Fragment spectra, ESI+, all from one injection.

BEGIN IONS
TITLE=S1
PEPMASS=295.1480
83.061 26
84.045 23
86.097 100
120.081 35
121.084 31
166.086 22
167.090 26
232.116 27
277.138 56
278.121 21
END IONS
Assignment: Tentatively Gln-Phe, NC(=O)CCC(N)C(=O)NC(Cc1ccccc1)C(=O)O or a related isomer (C14H19N3O4, [M+H]+). Likely class: Carboxylic acids and derivatives. The selected precursor is its M+1 isotope peak. RT 2.2 min.

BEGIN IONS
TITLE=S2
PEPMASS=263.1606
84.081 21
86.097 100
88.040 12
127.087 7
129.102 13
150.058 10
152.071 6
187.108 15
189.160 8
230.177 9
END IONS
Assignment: Candidate ion formulas, none certain: C11H23N2O5+ 0.12. By mass alone: 127.087 C6H11N2O+, 88.040 C3H6NO2+, 86.097 C5H12N+, 84.081 C5H10N+. Possible markers: 86.097 (leucine or isoleucine immonium), 84.081 (lysine or pipecolate immonium). RT 2.1 min.

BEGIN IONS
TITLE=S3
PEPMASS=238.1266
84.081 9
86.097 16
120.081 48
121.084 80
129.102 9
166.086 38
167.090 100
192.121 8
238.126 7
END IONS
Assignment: Ion formula C12H17N2O3+; adduct and structure open. The selected precursor is its M+1 isotope peak. RT 2.3 min.

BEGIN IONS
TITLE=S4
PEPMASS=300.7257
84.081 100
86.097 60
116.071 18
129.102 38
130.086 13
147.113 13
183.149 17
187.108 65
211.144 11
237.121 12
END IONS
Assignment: By mass alone: 86.097 C5H12N+, 84.081 C5H10N+. Possible markers: 86.097 (leucine or isoleucine immonium), 84.081 (lysine or pipecolate immonium). RT 1.8 min.

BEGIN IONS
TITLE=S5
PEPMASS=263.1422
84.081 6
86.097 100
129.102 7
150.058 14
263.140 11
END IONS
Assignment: Tentatively Leu-met, CSCCC(NC(=O)C(N)CC(C)C)C(=O)O or a related isomer (C11H22N2O3S, [M+H]+). Likely class: Carboxylic acids and derivatives. A better scan would help confirm this. RT 2.2 min.
Fragment ions: 263.140: precursor; 150.058: C5H12NO2S+; 86.097: C5H12N+; 84.081: C5H10N+
Ranked candidates for C11H22N2O3S [M+H]+: 0.20 Leu-met, CSCCC(NC(=O)C(N)CC(C)C)C(=O)O; 0.06 H-Ile-Met-OH, CCC(C)C(N)C(=O)NC(CCSC)C(=O)O; 0.74 not listed

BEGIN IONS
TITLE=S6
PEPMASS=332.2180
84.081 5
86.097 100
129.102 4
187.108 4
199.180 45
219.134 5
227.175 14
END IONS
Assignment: C15H30N3O5+; most likely C15H29N3O5 as [M+H]+. No structure assigned. Likely class: Polypeptides. RT 2.3 min.
Fragment ions: 227.175: C12H23N2O2+; 219.134: C9H19N2O4+; 199.180: C11H23N2O+; 187.108: C8H15N2O3+; 86.097: C5H12N+; 84.081: C5H10N+
Ranked candidates for C15H29N3O5 [M+H]+: 0.09 Ile-Ile-Ser, CCC(C)C(N)C(=O)NC(C(=O)NC(CO)C(=O)O)C(C)CC; 0.08 Ile-Leu-Ser, CCC(C)C(N)C(=O)NC(CC(C)C)C(=O)NC(CO)C(=O)O; 0.07 Leu-Ile-Ser, CCC(C)C(NC(=O)C(N)CC(C)C)C(=O)NC(CO)C(=O)O; 0.05 Leu-Leu-Ser, CC(C)CC(N)C(=O)NC(CC(C)C)C(=O)NC(CO)C(=O)O; 0.71 not listed

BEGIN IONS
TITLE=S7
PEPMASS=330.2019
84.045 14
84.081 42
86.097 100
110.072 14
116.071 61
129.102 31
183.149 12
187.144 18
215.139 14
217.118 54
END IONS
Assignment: Tentatively Ile-Thr-Pro, CCC(C)C(N)C(=O)NC(C(=O)N1CCCC1C(=O)O)C(C)O or a related isomer (C15H27N3O5, [M+H]+). Likely class: Carboxylic acids and derivatives. RT 2.4 min.
Fragment ions: 217.118: C9H17N2O4+; 215.139: C10H19N2O3+; 187.144: C9H19N2O2+; 183.149: C10H19N2O+; 116.071: C5H10NO2+; 110.072: C5H8N3+; 86.097: C5H12N+; 84.081: C5H10N+; 84.045: C4H6NO+
Ranked candidates for C15H27N3O5 [M+H]+: 0.25 Ile-Thr-Pro, CCC(C)C(N)C(=O)NC(C(=O)N1CCCC1C(=O)O)C(C)O; 0.13 Leu-Thr-Pro, CC(C)CC(N)C(=O)NC(C(=O)N1CCCC1C(=O)O)C(C)O; 0.62 not listed

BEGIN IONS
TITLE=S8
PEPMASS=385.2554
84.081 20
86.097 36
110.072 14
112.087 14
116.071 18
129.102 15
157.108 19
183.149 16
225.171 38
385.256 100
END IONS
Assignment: Tentatively Arg-Ile-Pro, CCC(C)C(NC(=O)C(N)CCCN=C(N)N)C(=O)N1CCCC1C(=O)O or a related isomer (C17H32N6O4, [M+H]+). Likely class: Carboxylic acids and derivatives. RT 2.1 min.
Fragment ions: 385.256: precursor; 225.171: C11H21N4O+; 183.149: C10H19N2O+; 157.108: C6H13N4O+; 116.071: C5H10NO2+; 112.087: C5H10N3+; 110.072: C5H8N3+; 86.097: C5H12N+; 84.081: C5H10N+
Ranked candidates for C17H32N6O4 [M+H]+: 0.11 Arg-Ile-Pro, CCC(C)C(NC(=O)C(N)CCCN=C(N)N)C(=O)N1CCCC1C(=O)O; 0.03 Arg-Leu-Pro, CC(C)CC(NC(=O)C(N)CCCN=C(N)N)C(=O)N1CCCC1C(=O)O; 0.86 not listed

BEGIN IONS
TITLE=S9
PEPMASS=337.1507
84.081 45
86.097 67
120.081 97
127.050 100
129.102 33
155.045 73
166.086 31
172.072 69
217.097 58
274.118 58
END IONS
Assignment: Tentatively Gly-Asn-Phe, NCC(=O)NC(CC(N)=O)C(=O)NC(Cc1ccccc1)C(=O)O or a related isomer (C15H20N4O5, [M+H]+). Likely class: Carboxylic acids and derivatives. RT 2.2 min.
Fragment ions: 274.118: C14H16N3O3+ (loss of CH5NO2); 217.097: C12H13N2O2+; 172.072: C6H10N3O3+; 166.086: C9H12NO2+; 155.045: C6H7N2O3+; 127.050: C5H7N2O2+; 86.097: C5H12N+; 84.081: C5H10N+
Ranked candidates for C15H20N4O5 [M+H]+: 0.66 Gly-Asn-Phe, NCC(=O)NC(CC(N)=O)C(=O)NC(Cc1ccccc1)C(=O)O; 0.34 not listed

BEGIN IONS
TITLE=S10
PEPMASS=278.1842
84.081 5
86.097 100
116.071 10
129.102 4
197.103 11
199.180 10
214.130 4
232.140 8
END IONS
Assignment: By mass alone: 116.071 C5H10NO2+, 86.097 C5H12N+. Possible markers: 86.097 (leucine or isoleucine immonium). RT 2.5 min.

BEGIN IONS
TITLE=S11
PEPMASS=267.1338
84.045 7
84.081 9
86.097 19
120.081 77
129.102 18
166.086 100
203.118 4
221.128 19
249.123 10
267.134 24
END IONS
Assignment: [M+H]+ of C13H18N2O4; probably H-Thr-Phe-OH, CC(O)C(N)C(=O)NC(Cc1ccccc1)C(=O)O or a near isomer. Likely class: Carboxylic acids and derivatives. RT 2.4 min.
Fragment ions: 267.134: precursor; 249.123: C13H17N2O3+ (loss of H2O); 221.128: C12H17N2O2+ (loss of CH2O2); 203.118: C12H15N2O+ (loss of CH2O2 + H2O); 166.086: C9H12NO2+; 86.097: C5H12N+; 84.081: C5H10N+; 84.045: C4H6NO+
Ranked candidates for C13H18N2O4 [M+H]+: 0.84 H-Thr-Phe-OH, CC(O)C(N)C(=O)NC(Cc1ccccc1)C(=O)O; 0.16 not listed

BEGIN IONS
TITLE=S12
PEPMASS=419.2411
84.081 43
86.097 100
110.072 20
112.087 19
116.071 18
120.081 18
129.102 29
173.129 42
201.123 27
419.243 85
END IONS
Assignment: Candidate ion formulas, none certain: C20H31N6O4+ 0.26. By mass alone: 173.129 C8H17N2O2+, 116.071 C5H10NO2+, 112.087 C5H10N3+, 110.072 C5H8N3+, 86.097 C5H12N+, 84.081 C5H10N+. Possible markers: 110.072 (histidine immonium), 86.097 (leucine or isoleucine immonium), 84.081 (lysine or pipecolate immonium). RT 2.5 min.

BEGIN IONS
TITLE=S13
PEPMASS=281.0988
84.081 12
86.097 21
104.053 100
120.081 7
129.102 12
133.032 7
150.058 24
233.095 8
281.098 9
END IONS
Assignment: [M+H]+ of C10H20N2O3S2; probably H-met-met-oh, CSCCC(N)C(=O)NC(CCSC)C(=O)O or a near isomer. Likely class: Carboxylic acids and derivatives. RT 2.1 min.
Fragment ions: 281.098: precursor; 233.095: C9H17N2O3S+ (loss of CH4S); 150.058: C5H12NO2S+; 133.032: C5H9O2S+; 104.053: C4H10NS+; 86.097: C5H12N+; 84.081: C5H10N+
Ranked candidates for C10H20N2O3S2 [M+H]+: 0.74 H-met-met-oh, CSCCC(N)C(=O)NC(CCSC)C(=O)O; 0.26 not listed

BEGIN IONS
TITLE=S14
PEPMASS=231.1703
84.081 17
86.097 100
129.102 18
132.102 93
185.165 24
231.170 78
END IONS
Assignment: C11H23N2O3+; most likely C11H22N2O3 as [M+H]+. No structure assigned. Likely class: Carboxylic acids and derivatives. RT 2.5 min.
Fragment ions: 231.170: precursor; 185.165: C10H21N2O+ (loss of CH2O2); 132.102: C6H14NO2+ (loss of C5H9NO); 86.097: C5H12N+; 84.081: C5H10N+
Ranked candidates for C11H22N2O3 [M+H]+: 0.25 Valylleucine, CC(C)CC(NC(=O)C(N)C(C)C)C(=O)O; 0.11 ValylIsoleucine, CCC(C)C(NC(=O)C(N)C(C)C)C(=O)O; 0.04 Leucylvaline, CC(C)CC(N)C(=O)NC(C(=O)O)C(C)C; 0.60 not listed

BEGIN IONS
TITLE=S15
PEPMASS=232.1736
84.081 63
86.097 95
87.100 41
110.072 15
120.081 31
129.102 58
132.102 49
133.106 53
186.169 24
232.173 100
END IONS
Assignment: [M+H]+ of C11H22N2O3; probably H-Ile-Val-OH, CCC(C)C(N)C(=O)NC(C(=O)O)C(C)C or a near isomer. Likely class: Carboxylic acids and derivatives. The selected precursor is its M+1 isotope peak. RT 2.5 min.

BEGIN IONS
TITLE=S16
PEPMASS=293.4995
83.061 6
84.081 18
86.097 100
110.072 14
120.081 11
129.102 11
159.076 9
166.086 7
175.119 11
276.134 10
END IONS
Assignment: By mass alone: 86.097 C5H12N+, 84.081 C5H10N+, 83.061 C4H7N2+. Possible markers: 86.097 (leucine or isoleucine immonium), 84.081 (lysine or pipecolate immonium). RT 2.3 min.

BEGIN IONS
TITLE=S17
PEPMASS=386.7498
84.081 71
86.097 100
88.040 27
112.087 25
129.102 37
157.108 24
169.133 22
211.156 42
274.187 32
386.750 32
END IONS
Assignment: By mass alone: 169.133 C9H17N2O+, 157.108 C6H13N4O+, 112.087 C5H10N3+, 88.040 C3H6NO2+, 86.097 C5H12N+, 84.081 C5H10N+. Possible markers: 86.097 (leucine or isoleucine immonium), 84.081 (lysine or pipecolate immonium). RT 2.0 min.

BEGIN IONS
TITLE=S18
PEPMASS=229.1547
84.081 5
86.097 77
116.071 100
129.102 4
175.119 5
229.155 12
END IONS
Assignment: Tentatively H-Ile-Pro-OH, CCC(C)C(N)C(=O)N1CCCC1C(=O)O or a related isomer (C11H20N2O3, [M+H]+). Likely class: Carboxylic acids and derivatives. RT 2.5 min.
Fragment ions: 229.155: precursor; 116.071: C5H10NO2+; 86.097: C5H12N+; 84.081: C5H10N+
Ranked candidates for C11H20N2O3 [M+H]+: 0.18 H-Ile-Pro-OH, CCC(C)C(N)C(=O)N1CCCC1C(=O)O; 0.14 Leucylproline, CC(C)CC(N)C(=O)N1CCCC1C(=O)O; 0.68 not listed

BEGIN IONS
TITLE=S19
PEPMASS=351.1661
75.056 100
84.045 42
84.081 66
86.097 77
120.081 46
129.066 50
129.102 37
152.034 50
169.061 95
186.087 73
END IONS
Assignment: [M+H]+ of C16H22N4O5; probably Gly-Gln-Phe, NCC(=O)NC(CCC(N)=O)C(=O)NC(Cc1ccccc1)C(=O)O or a near isomer. Likely class: Carboxylic acids and derivatives. RT 2.2 min.
Fragment ions: 186.087: C7H12N3O3+; 169.061: C7H9N2O3+; 152.034: C7H6NO3+; 129.066: C5H9N2O2+; 86.097: C5H12N+; 84.081: C5H10N+; 84.045: C4H6NO+; 75.056: C2H7N2O+
Ranked candidates for C16H22N4O5 [M+H]+: 0.75 Gly-Gln-Phe, NCC(=O)NC(CCC(N)=O)C(=O)NC(Cc1ccccc1)C(=O)O; 0.25 not listed

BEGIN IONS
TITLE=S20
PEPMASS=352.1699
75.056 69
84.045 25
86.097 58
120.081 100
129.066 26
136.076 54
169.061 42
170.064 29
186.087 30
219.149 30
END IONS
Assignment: Tentatively Gly-Gln-Phe, NCC(=O)NC(CCC(N)=O)C(=O)NC(Cc1ccccc1)C(=O)O or a related isomer (C16H22N4O5, [M+H]+). The selected precursor is its M+1 isotope peak. RT 2.4 min.

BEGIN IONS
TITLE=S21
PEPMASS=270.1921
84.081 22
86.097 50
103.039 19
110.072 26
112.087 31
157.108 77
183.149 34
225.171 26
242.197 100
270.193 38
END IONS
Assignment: C12H24N5O2+; most likely C12H23N5O2 as [M+H]+. No structure assigned. Likely class: Carboxylic acids and derivatives. RT 2.0 min.
Fragment ions: 270.193: precursor; 242.197: C11H24N5O+ (loss of CO); 225.171: C11H21N4O+ (loss of CH3NO); 183.149: C10H19N2O+ (loss of C2H5N3O); 157.108: C6H13N4O+; 112.087: C5H10N3+; 110.072: C5H8N3+; 86.097: C5H12N+; 84.081: C5H10N+

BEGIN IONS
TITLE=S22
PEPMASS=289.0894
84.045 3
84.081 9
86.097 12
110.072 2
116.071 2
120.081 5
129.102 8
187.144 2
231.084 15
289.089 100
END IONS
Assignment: By mass alone: 116.071 C5H10NO2+, 110.072 C5H8N3+, 86.097 C5H12N+, 84.081 C5H10N+, 84.045 C4H6NO+. Possible markers: 86.097 (leucine or isoleucine immonium), 84.081 (lysine or pipecolate immonium), 84.045 (glutamate or glutamine fragment). RT 2.5 min.

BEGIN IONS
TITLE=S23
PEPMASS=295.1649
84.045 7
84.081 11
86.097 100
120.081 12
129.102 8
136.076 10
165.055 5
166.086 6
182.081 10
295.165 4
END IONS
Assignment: Tentatively H-Leu-Tyr-OH, CC(C)CC(N)C(=O)NC(Cc1ccc(O)cc1)C(=O)O or a related isomer (C15H22N2O4, [M+H]+). Likely class: Carboxylic acids and derivatives. RT 2.3 min.
Fragment ions: 295.165: precursor; 182.081: C9H12NO3+; 166.086: C9H12NO2+; 165.055: C9H9O3+; 136.076: C8H10NO+; 86.097: C5H12N+; 84.081: C5H10N+; 84.045: C4H6NO+
Ranked candidates for C15H22N2O4 [M+H]+: 0.55 H-Leu-Tyr-OH, CC(C)CC(N)C(=O)NC(Cc1ccc(O)cc1)C(=O)O; 0.11 Ile-Tyr, CCC(C)C(N)C(=O)NC(Cc1ccc(O)cc1)C(=O)O; 0.34 not listed

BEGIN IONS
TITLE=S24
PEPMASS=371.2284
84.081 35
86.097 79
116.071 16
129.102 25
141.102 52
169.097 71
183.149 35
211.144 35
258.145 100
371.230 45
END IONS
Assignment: C17H31N4O5+; most likely C17H30N4O5 as [M+H]+. No structure assigned. RT 2.4 min.
Fragment ions: 371.230: precursor; 258.145: C11H20N3O4+; 211.144: C11H19N2O2+; 183.149: C10H19N2O+; 169.097: C8H13N2O2+; 141.102: C7H13N2O+; 116.071: C5H10NO2+; 86.097: C5H12N+; 84.081: C5H10N+

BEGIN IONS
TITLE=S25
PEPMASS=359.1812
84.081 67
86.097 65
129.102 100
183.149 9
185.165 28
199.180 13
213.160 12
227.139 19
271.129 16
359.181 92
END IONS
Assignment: Tentative composition C16H27N2O7+. A better scan would help confirm this. RT 1.9 min.
Fragment ions: 359.181: precursor; 271.129: C12H19N2O5+ (loss of C4H8O2); 227.139: C11H19N2O3+; 213.160: C11H21N2O2+; 199.180: C11H23N2O+; 185.165: C10H21N2O+; 183.149: C10H19N2O+; 86.097: C5H12N+; 84.081: C5H10N+

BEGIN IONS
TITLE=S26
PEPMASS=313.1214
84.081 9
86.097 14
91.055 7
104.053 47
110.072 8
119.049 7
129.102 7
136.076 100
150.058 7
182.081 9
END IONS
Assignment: Tentatively Tyr-Met, CSCCC(NC(=O)C(N)Cc1ccc(O)cc1)C(=O)O or a related isomer (C14H20N2O4S, [M+H]+). Likely class: Carboxylic acids and derivatives. RT 2.3 min.
Fragment ions: 182.081: C9H12NO3+; 150.058: C5H12NO2S+; 136.076: C8H10NO+; 119.049: C8H7O+; 104.053: C4H10NS+; 91.055: C7H7+; 86.097: C5H12N+; 84.081: C5H10N+
Ranked candidates for C14H20N2O4S [M+H]+: 0.64 Tyr-Met, CSCCC(NC(=O)C(N)Cc1ccc(O)cc1)C(=O)O; 0.05 Methionyl-tyrosine, CSCCC(N)C(=O)NC(Cc1ccc(O)cc1)C(=O)O; 0.31 not listed

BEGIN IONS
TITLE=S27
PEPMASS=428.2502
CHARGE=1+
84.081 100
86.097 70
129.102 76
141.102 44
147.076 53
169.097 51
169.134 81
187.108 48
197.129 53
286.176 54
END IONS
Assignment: Tentative composition C19H34N5O6+. This ion alone may not settle the call. RT 1.9 min.
Fragment ions: 286.176: C13H24N3O4+; 197.129: C10H17N2O2+; 187.108: C8H15N2O3+; 169.134: C9H17N2O+; 169.097: C8H13N2O2+; 147.076: C5H11N2O3+; 141.102: C7H13N2O+; 86.097: C5H12N+; 84.081: C5H10N+

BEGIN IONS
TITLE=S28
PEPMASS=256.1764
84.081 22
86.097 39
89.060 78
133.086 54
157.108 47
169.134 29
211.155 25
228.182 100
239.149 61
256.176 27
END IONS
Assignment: Tentative composition C10H26NO6+. RT 2.0 min.

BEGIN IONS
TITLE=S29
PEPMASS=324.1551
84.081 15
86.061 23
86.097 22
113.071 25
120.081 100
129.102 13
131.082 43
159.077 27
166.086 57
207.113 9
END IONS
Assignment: [M+H]+ of C15H21N3O5; probably Ala-Ser-Phe, CC(N)C(=O)NC(CO)C(=O)NC(Cc1ccccc1)C(=O)O or a near isomer. Likely class: Polypeptides. RT 2.5 min.
Fragment ions: 207.113: C11H15N2O2+; 166.086: C9H12NO2+; 159.077: C6H11N2O3+; 131.082: C5H11N2O2+; 113.071: C5H9N2O+; 86.097: C5H12N+; 86.061: C4H8NO+; 84.081: C5H10N+
Ranked candidates for C15H21N3O5 [M+H]+: 0.74 Ala-Ser-Phe, CC(N)C(=O)NC(CO)C(=O)NC(Cc1ccccc1)C(=O)O; 0.26 not listed

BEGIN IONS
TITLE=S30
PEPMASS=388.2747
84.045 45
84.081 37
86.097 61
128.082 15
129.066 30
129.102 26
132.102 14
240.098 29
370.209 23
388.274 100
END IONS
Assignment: C17H35N6O4+; most likely C17H34N6O4 as [M+H]+. No structure assigned. Likely class: Polypeptides. The selected precursor is its M+1 isotope peak. RT 2.1 min.

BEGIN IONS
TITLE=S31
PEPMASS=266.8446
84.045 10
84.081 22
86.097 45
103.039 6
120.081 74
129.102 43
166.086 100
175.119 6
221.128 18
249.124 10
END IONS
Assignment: Unknown. RT 2.4 min.

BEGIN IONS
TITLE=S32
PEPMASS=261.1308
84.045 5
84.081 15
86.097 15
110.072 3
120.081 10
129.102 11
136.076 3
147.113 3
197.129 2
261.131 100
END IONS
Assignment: By mass alone: 136.076 C8H10NO+, 110.072 C5H8N3+, 86.097 C5H12N+, 84.081 C5H10N+, 84.045 C4H6NO+. Possible markers: 136.076 (tyrosine immonium), 110.072 (histidine immonium), 86.097 (leucine or isoleucine immonium). RT 1.9 min.

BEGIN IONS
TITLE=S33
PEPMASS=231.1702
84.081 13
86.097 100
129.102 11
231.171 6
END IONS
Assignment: Tentatively H-Ile-Val-OH, CCC(C)C(N)C(=O)NC(C(=O)O)C(C)C or a related isomer (C11H22N2O3, [M+H]+). Likely class: Carboxylic acids and derivatives. RT 2.0 min.
Fragment ions: 231.171: precursor; 86.097: C5H12N+; 84.081: C5H10N+
Ranked candidates for C11H22N2O3 [M+H]+: 0.50 H-Ile-Val-OH, CCC(C)C(N)C(=O)NC(C(=O)O)C(C)C; 0.06 Leucylvaline, CC(C)CC(N)C(=O)NC(C(=O)O)C(C)C; 0.44 not listed

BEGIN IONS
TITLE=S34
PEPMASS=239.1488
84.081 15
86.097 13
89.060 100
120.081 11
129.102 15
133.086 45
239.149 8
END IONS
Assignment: By mass alone: 133.086 C6H13O3+, 89.060 C4H9O2+, 86.097 C5H12N+, 84.081 C5H10N+. Possible markers: 133.086 (polyethylene glycol unit), 89.060 (polyethylene glycol unit), 84.081 (lysine or pipecolate immonium). RT 2.2 min.

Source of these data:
Study organism: Lingulodinium
Acquired on: Q Exactive
Setting: coastal pier, red tide bloom
Material: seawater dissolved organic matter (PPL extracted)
Method: positive mode
Study: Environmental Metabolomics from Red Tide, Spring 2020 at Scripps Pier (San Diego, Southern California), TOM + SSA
